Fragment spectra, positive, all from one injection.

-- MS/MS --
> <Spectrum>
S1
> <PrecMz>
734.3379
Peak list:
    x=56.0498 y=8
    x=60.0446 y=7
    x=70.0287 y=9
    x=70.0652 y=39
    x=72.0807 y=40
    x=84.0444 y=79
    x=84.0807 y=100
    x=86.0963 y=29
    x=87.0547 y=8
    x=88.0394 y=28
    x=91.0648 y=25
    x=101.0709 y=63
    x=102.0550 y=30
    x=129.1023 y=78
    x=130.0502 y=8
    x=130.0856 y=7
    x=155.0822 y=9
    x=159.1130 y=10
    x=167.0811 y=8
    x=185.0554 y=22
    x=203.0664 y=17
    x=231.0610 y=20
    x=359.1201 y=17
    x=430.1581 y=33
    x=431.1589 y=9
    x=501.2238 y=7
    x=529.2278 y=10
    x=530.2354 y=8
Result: Small ions: 167.0811 C8H11N2O2+, 159.1130 C7H15N2O2+, 130.0502 C5H8NO3+, 129.1023 C6H13N2O+, 102.0550 C4H8NO2+, 101.0709 C4H9N2O+, 88.0394 C3H6NO2+, 87.0547 C3H7N2O+, 86.0963 C5H12N+, 84.0807 C5H10N+, 84.0444 C4H6NO+, 72.0807 C4H10N+, 70.0652 C4H8N+, 70.0287 C3H4NO+, 60.0446 C2H6NO+, 56.0498 C3H6N+. RT 3.6 min.

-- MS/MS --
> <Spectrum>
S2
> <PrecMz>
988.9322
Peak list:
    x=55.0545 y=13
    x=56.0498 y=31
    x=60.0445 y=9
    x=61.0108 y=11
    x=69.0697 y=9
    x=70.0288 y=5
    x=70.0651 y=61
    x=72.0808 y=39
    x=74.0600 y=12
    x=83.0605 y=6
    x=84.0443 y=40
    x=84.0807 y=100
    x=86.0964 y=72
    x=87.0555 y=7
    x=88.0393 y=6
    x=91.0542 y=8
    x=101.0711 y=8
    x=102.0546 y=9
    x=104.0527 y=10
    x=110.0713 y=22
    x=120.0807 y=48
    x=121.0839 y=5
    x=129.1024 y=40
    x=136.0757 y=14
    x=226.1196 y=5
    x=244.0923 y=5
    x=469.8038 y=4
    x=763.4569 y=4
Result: Small ions: 136.0757 C8H10NO+, 129.1024 C6H13N2O+, 120.0807 C8H10N+, 110.0713 C5H8N3+, 102.0546 C4H8NO2+, 101.0711 C4H9N2O+, 91.0542 C7H7+, 88.0393 C3H6NO2+, 87.0555 C3H7N2O+, 86.0964 C5H12N+, 84.0807 C5H10N+, 84.0443 C4H6NO+, 83.0605 C4H7N2+, 74.0600 C3H8NO+, 72.0808 C4H10N+, 70.0651 C4H8N+, 70.0288 C3H4NO+, 69.0697 C5H9+, 60.0445 C2H6NO+, 56.0498 C3H6N+, 55.0545 C4H7+. RT 5.3 min.

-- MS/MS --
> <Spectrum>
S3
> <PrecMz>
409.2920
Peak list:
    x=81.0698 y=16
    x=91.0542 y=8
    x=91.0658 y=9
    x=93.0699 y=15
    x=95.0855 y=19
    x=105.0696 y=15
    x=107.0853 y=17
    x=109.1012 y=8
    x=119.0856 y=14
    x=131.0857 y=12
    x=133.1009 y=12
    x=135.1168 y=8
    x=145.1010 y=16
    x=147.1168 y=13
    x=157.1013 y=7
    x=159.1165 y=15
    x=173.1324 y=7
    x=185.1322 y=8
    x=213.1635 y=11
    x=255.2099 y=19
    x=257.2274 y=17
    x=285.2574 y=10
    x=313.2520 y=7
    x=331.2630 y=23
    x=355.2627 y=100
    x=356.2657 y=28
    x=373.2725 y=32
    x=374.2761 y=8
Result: Small ions: 173.1324 C13H17+, 159.1165 C12H15+, 157.1013 C12H13+, 147.1168 C11H15+, 145.1010 C11H13+, 135.1168 C10H15+, 133.1009 C10H13+, 131.0857 C10H11+, 119.0856 C9H11+, 109.1012 C8H13+, 107.0853 C8H11+, 105.0696 C8H9+, 95.0855 C7H11+, 93.0699 C7H9+, 91.0542 C7H7+, 81.0698 C6H9+. RT 6.2 min.

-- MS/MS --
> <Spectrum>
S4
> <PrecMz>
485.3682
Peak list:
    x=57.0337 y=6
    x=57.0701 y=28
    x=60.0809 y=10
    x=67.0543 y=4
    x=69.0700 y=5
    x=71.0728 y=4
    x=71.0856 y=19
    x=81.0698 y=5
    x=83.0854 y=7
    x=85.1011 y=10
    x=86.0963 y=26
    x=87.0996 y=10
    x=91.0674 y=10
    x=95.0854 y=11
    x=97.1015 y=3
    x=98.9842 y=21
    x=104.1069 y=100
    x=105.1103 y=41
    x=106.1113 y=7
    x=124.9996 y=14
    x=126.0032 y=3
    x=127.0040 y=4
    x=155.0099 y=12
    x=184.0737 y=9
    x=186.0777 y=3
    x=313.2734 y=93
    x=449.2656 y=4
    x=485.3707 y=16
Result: Small ions: 104.1069 C5H14NO+, 95.0854 C7H11+, 86.0963 C5H12N+, 85.1011 C6H13+, 83.0854 C6H11+, 71.0856 C5H11+, 60.0809 C3H10N+, 57.0701 C4H9+, 57.0337 C3H5O+. RT 7.8 min.

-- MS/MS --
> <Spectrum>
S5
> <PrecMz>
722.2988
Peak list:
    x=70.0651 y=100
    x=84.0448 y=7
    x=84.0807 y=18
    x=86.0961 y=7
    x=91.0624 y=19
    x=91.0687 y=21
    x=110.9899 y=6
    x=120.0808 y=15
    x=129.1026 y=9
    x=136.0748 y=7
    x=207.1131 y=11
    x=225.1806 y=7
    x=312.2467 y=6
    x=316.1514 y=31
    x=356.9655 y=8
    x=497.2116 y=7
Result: Small ions: 129.1026 C6H13N2O+, 120.0808 C8H10N+, 86.0961 C5H12N+, 84.0807 C5H10N+, 84.0448 C4H6NO+, 70.0651 C4H8N+. RT 3.7 min.

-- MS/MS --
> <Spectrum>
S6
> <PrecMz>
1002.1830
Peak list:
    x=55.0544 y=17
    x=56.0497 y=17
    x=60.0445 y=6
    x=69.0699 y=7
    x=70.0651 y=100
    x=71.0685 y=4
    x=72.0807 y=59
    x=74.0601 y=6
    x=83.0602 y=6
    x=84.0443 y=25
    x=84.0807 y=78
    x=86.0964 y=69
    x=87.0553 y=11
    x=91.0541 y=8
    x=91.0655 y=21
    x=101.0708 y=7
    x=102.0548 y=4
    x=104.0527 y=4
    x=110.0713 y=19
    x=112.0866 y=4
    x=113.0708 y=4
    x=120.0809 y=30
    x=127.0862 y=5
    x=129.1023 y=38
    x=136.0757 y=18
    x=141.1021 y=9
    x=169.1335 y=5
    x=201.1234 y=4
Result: Small ions: 141.1021 C7H13N2O+, 136.0757 C8H10NO+, 129.1023 C6H13N2O+, 120.0809 C8H10N+, 110.0713 C5H8N3+, 101.0708 C4H9N2O+, 91.0541 C7H7+, 87.0553 C3H7N2O+, 86.0964 C5H12N+, 84.0807 C5H10N+, 84.0443 C4H6NO+, 83.0602 C4H7N2+, 74.0601 C3H8NO+, 72.0807 C4H10N+, 70.0651 C4H8N+, 69.0699 C5H9+, 60.0445 C2H6NO+, 56.0497 C3H6N+, 55.0544 C4H7+. RT 4.9 min.

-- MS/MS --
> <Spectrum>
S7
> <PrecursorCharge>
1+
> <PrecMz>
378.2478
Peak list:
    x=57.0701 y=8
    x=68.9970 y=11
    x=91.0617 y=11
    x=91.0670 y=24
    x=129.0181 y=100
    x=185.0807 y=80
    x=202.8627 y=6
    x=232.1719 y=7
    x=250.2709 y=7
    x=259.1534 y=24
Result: Tentatively Tributyl citrate, CCCCOC(=O)CC(O)(CC(=O)OCCCC)C(=O)OCCCC (C18H32O7, [M+NH4]+). RT 7.7 min.
Peak formulas, by exact mass: 57.0701 C4H9+; 68.9970 C3HO2+; 129.0181 C5H5O4+; 185.0807 C9H13O4+ (C9H23NO3 lost); 259.1534 C13H23O5+ (C5H13NO2 lost)
Candidates for C18H32O7 [M+NH4]+, with the chance of each: Tributyl citrate, CCCCOC(=O)CC(O)(CC(=O)OCCCC)C(=O)OCCCC, p=69%; tris(2-methylpropyl) 2-hydroxypropane-1,2,3-tricarboxylate, CC(C)COC(=O)CC(O)(CC(=O)OCC(C)C)C(=O)OCC(C)C, p=5%; dibutyl 2-(1-butylperoxyethenyl)-2-hydroxybutanedioate, C=C(OOCCCC)C(O)(CC(=O)OCCCC)C(=O)OCCCC, p=3%; none of these, p=23%

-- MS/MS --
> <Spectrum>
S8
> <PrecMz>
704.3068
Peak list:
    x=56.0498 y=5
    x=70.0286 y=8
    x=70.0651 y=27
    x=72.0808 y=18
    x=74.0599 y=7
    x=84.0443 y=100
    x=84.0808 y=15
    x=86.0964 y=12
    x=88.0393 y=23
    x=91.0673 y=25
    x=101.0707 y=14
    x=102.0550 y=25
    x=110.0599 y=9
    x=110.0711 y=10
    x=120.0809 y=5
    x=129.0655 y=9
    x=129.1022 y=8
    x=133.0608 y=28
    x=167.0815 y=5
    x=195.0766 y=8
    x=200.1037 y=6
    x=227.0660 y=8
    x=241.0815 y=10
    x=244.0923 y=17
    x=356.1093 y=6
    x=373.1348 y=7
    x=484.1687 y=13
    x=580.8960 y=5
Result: Small ions: 167.0815 C8H11N2O2+, 129.1022 C6H13N2O+, 129.0655 C5H9N2O2+, 120.0809 C8H10N+, 110.0711 C5H8N3+, 110.0599 C6H8NO+, 102.0550 C4H8NO2+, 101.0707 C4H9N2O+, 88.0393 C3H6NO2+, 86.0964 C5H12N+, 84.0808 C5H10N+, 84.0443 C4H6NO+, 74.0599 C3H8NO+, 72.0808 C4H10N+, 70.0651 C4H8N+, 70.0286 C3H4NO+, 56.0498 C3H6N+. RT 3.5 min.

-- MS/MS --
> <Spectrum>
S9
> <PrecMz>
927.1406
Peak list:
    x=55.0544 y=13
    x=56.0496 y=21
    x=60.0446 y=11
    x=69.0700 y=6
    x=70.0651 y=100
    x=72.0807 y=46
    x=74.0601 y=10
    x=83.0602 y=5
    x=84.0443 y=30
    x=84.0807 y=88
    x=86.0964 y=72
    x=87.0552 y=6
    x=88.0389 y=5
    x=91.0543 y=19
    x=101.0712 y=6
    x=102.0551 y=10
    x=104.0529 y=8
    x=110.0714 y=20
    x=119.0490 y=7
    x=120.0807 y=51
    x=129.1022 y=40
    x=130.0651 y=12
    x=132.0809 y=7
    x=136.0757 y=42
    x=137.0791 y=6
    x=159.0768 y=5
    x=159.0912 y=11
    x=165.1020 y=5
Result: Small ions: 159.0912 C10H11N2+, 136.0757 C8H10NO+, 132.0809 C9H10N+, 130.0651 C9H8N+, 129.1022 C6H13N2O+, 120.0807 C8H10N+, 110.0714 C5H8N3+, 102.0551 C4H8NO2+, 101.0712 C4H9N2O+, 91.0543 C7H7+, 88.0389 C3H6NO2+, 87.0552 C3H7N2O+, 86.0964 C5H12N+, 84.0807 C5H10N+, 84.0443 C4H6NO+, 83.0602 C4H7N2+, 74.0601 C3H8NO+, 72.0807 C4H10N+, 70.0651 C4H8N+, 69.0700 C5H9+, 60.0446 C2H6NO+, 56.0496 C3H6N+, 55.0544 C4H7+. RT 5.0 min.

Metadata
Organism or sample type: Mus musculus
Mass spectrometer: Q Exactive
Study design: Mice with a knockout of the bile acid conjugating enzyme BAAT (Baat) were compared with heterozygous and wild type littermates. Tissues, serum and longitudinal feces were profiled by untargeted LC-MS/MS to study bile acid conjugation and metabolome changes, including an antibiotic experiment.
Sample metadata: genotype: Baat knockout; extract: 70% methanol; material: ileum
Dataset: BAAT knockout mouse metabolome
Tags: Mouse, bile acid, BAAT
